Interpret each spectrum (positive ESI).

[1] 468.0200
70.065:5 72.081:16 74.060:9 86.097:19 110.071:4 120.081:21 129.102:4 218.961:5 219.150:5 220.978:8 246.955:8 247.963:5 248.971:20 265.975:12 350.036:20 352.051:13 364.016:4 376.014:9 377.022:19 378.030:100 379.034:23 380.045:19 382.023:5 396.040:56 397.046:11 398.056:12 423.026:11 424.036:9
Fragments with one fitting formula: 120.081 C8H10N+, 86.097 C5H12N+, 74.060 C3H8NO+, 72.081 C4H10N+, 70.065 C4H8N+. Commonly read as 120.081 (phenylalanine immonium), 86.097 (leucine or isoleucine immonium), though other structures fit. It comes off at 71 s.

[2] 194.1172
58.066:20[C3H8N+] 107.049:4[C7H7O+ loss of C4H9NO] 135.044:71[C8H7O2+ loss of C3H9N] 136.047:3 194.118:100[C11H16NO2+ precursor]
[M]+ of C11H16NO2; best candidate, uncertain: (4-carboxyphenyl)methyl-trimethylazanium, C[N+](C)(C)Cc1ccc(C(=O)O)cc1. Confidence 0.58. It comes off at 69 s.
Structure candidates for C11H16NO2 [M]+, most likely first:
(4-carboxyphenyl)methyl-trimethylazanium, C[N+](C)(C)Cc1ccc(C(=O)O)cc1 58%
(3-carboxyphenyl)methyl-trimethylazanium, C[N+](C)(C)Cc1cccc(C(=O)O)c1 6%
other 36%

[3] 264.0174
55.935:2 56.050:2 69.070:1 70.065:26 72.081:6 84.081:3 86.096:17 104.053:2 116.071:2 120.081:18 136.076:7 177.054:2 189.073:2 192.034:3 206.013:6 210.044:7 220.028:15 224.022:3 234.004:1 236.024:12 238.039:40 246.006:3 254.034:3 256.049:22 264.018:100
Mass differences fit CO to 236.024, CO2 to 220.028. Fragments with one fitting formula: 70.065 C4H8N+. Commonly read as 70.065 (proline immonium), though other structures fit. It comes off at 69 s.

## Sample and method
Organism or sample type: Mus musculus
Mass spectrometer: Q Exactive
Extract: methanol-water (1:1)
Material: caecum
Method: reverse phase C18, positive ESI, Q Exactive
Data set: ABX 3D Mouse Plates 1-16
